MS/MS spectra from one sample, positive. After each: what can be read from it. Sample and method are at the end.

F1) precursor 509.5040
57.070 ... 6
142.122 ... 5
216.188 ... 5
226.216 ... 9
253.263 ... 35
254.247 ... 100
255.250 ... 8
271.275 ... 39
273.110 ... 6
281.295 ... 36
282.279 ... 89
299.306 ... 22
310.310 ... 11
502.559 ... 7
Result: Tentatively N-[2-(tetradecanoylamino)ethyl]hexadecanamide, CCCCCCCCCCCCCCCC(=O)NCCNC(=O)CCCCCCCCCCCCC or a related isomer (C32H64N2O2, [M+H]+). Likely class: Fatty Acyls. RT = 4.1 min.
Possible structures for C32H64N2O2 [M+H]+ (probability): 41% N-[2-(tetradecanoylamino)ethyl]hexadecanamide, CCCCCCCCCCCCCCCC(=O)NCCNC(=O)CCCCCCCCCCCCC | 59% something else
Peak assignments: m/z 310.310 C20H40NO+ | m/z 299.306 C18H39N2O+ | m/z 282.279 C18H36NO+ | m/z 281.295 C18H37N2+ | m/z 271.275 C16H35N2O+ | m/z 254.247 C16H32NO+ | m/z 253.263 C16H33N2+ | m/z 226.216 C14H28NO+ | m/z 142.122 C8H16NO+ | m/z 57.070 C4H9+

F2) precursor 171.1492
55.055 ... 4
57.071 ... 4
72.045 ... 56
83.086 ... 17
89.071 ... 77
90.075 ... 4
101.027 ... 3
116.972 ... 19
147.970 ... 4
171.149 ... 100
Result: Tentatively 3-Cyclohexyl-1,1-dimethylurea, CN(C)C(=O)NC1CCCCC1 (C9H18N2O, [M+H]+). RT = 3.9 min.
Possible structures for C9H18N2O [M+H]+ (probability): 52% 3-Cyclohexyl-1,1-dimethylurea, CN(C)C(=O)NC1CCCCC1 | 48% something else
Peak assignments: m/z 171.149 C9H19N2O+ (precursor) | m/z 89.071 C3H9N2O+ (loss of C6H10) | m/z 83.086 C6H11+ (loss of C3H8N2O) | m/z 72.045 C3H6NO+ (loss of C6H13N) | m/z 57.071 C4H9+ | m/z 55.055 C4H7+

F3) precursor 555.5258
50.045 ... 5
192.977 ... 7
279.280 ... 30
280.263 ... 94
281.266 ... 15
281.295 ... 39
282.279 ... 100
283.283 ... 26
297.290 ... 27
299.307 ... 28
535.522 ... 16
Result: Formula candidates: C37H67N2O+ (score 0.56, explains 61%). Top candidate: [M+H]+ of C37H66N2O. Assuming C37H67N2O+: assigned ions: 297.290 C18H37N2O+, 282.279 C18H36NO+, 281.295 C18H37N2+, 280.263 C18H34NO+, 279.280 C18H35N2+. RT = 3.7 min

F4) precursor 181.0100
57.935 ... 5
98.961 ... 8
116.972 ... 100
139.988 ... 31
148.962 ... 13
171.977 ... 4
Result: Reads as inorganic or metal-containing ion. RT = 3.6 min

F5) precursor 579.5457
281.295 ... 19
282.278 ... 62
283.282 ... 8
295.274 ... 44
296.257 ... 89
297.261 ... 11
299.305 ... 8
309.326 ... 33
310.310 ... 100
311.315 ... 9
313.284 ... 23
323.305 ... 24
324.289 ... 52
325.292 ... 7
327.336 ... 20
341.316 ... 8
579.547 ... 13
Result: Ion C36H71N2O3+, likely [M+H]+ of C36H70N2O3; structure open. RT = 3.8 min.
Possible structures for C36H70N2O3 [M+H]+ (probability): 13% CCCCCCCCCCCCCCCC(=O)NCCN(C(C)=O)C(=O)CCCCCCCCCCCCCCC (in silico) | 3% CCCCCCCCCCCCCCCC(=O)N(CCNC(C)=O)C(=O)CCCCCCCCCCCCCCC (in silico) | 84% something else
Peak assignments: m/z 579.547 C36H71N2O3+ (precursor) | m/z 341.316 C20H41N2O2+ | m/z 327.336 C20H43N2O+ | m/z 324.289 C20H38NO2+ | m/z 323.305 C20H39N2O+ | m/z 313.284 C18H37N2O2+ | m/z 310.310 C20H40NO+ | m/z 309.326 C20H41N2+ | m/z 299.305 C18H39N2O+ | m/z 296.257 C18H34NO2+ | m/z 295.274 C18H35N2O+ | m/z 282.278 C18H36NO+ | m/z 281.295 C18H37N2+

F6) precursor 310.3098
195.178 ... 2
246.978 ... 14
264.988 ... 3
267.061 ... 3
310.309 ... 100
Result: Ion formula probably C20H40NO+. RT = 3.6 min

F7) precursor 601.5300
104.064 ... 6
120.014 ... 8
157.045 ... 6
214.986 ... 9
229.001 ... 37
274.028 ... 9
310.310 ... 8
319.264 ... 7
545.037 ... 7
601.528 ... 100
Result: Ion formula probably C36H70N2NaO3+. Another ion of the same compound would help confirm this. RT = 3.7 min

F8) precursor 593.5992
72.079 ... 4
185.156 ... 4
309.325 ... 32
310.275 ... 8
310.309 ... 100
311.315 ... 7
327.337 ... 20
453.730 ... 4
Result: Tentatively CCCCCCCCCCCCCCCCCC(=O)NCCNC(=O)CCCCCCCCCCCCCCCCC or a related isomer (C38H76N2O2, [M+H]+). RT = 3.9 min.
Possible structures for C38H76N2O2 [M+H]+ (probability): 44% CCCCCCCCCCCCCCCCCC(=O)NCCNC(=O)CCCCCCCCCCCCCCCCC | 56% something else
Peak assignments: m/z 327.337 C20H43N2O+ | m/z 310.309 C20H40NO+ | m/z 310.275 C19H36NO2+

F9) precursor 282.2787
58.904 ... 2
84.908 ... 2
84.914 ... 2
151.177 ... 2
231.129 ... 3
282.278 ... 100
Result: Ion formula C18H36NO+; adduct and structure open. May be an in-source fragment. RT = 3.4 min

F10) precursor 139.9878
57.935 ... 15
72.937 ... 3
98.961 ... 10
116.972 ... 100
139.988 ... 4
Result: Reads as inorganic or metal-containing ion. RT = 3.7 min

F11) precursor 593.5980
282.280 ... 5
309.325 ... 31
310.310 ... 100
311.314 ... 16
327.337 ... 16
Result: Tentatively CCCCCCCCCCCCCCCCCC(=O)NCCNC(=O)CCCCCCCCCCCCCCCCC or a related isomer (C38H76N2O2, [M+H]+). Likely class: Fatty Acyls. RT = 3.5 min.
Possible structures for C38H76N2O2 [M+H]+ (probability): 44% CCCCCCCCCCCCCCCCCC(=O)NCCNC(=O)CCCCCCCCCCCCCCCCC | 56% something else
Peak assignments: m/z 327.337 C20H43N2O+ | m/z 310.310 C20H40NO+ | m/z 309.325 C20H41N2+ | m/z 282.280 C18H36NO+

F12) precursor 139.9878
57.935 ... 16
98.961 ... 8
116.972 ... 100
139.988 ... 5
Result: Reads as inorganic or metal-containing ion. RT = 4.0 min

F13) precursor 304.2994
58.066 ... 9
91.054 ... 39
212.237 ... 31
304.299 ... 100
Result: Tentatively Benzododecinium, CCCCCCCCCCCC[N+](C)(C)Cc1ccccc1 or a related isomer (C21H38N, [M]+). RT = 3.5 min.
Possible structures for C21H38N [M]+ (probability): 60% Benzododecinium, CCCCCCCCCCCC[N+](C)(C)Cc1ccccc1 | 40% something else
Peak assignments: m/z 304.299 C21H38N+ (precursor) | m/z 212.237 C14H30N+ (loss of C7H8) | m/z 91.054 C7H7+ | m/z 58.066 C3H8N+

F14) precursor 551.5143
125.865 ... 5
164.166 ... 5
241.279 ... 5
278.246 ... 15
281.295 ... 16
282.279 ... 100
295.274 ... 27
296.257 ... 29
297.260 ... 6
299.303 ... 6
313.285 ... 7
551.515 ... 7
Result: Ion formula probably C34H67N2O3+. RT = 3.8 min.
Peak assignments: m/z 551.515 C34H67N2O3+ (precursor) | m/z 313.285 C18H37N2O2+ | m/z 296.257 C18H34NO2+ | m/z 295.274 C18H35N2O+ | m/z 282.279 C18H36NO+ | m/z 281.295 C18H37N2+

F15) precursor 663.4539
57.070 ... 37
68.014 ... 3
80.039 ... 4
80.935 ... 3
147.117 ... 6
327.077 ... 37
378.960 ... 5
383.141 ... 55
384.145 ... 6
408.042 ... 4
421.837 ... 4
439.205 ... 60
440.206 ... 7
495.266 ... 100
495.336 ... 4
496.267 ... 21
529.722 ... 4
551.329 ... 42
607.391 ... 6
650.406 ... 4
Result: Likely Tris(2,4-di-tert-butylphenyl)phosphate, CC(C)(C)c1ccc(OP(=O)(Oc2ccc(C(C)(C)C)cc2C(C)(C)C)Oc2ccc(C(C)(C)C)cc2C(C)(C)C)c(C(C)(C)C)c1 (C42H63O4P, [M+H]+). RT = 4.1 min.
Possible structures for C42H63O4P [M+H]+ (probability): 79% Tris(2,4-di-tert-butylphenyl)phosphate, CC(C)(C)c1ccc(OP(=O)(Oc2ccc(C(C)(C)C)cc2C(C)(C)C)Oc2ccc(C(C)(C)C)cc2C(C)(C)C)c(C(C)(C)C)c1 | 21% something else
Peak assignments: m/z 607.391 C38H56O4P+ (loss of C4H8) | m/z 551.329 C34H48O4P+ | m/z 495.266 C30H40O4P+ | m/z 439.205 C26H32O4P+ | m/z 383.141 C22H24O4P+ | m/z 327.077 C18H16O4P+ | m/z 147.117 C11H15+ | m/z 57.070 C4H9+

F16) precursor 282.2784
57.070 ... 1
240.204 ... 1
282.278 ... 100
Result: Ion formula probably C18H36NO+. May be an in-source fragment. RT = 3.8 min.
Peak assignments: m/z 282.278 C18H36NO+ (precursor) | m/z 57.070 C4H9+

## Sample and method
Mass spectrometer: Q Exactive
Run type: blank
Method: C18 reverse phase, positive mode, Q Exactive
Project: CMI - SEED - Cecum Metabolomics
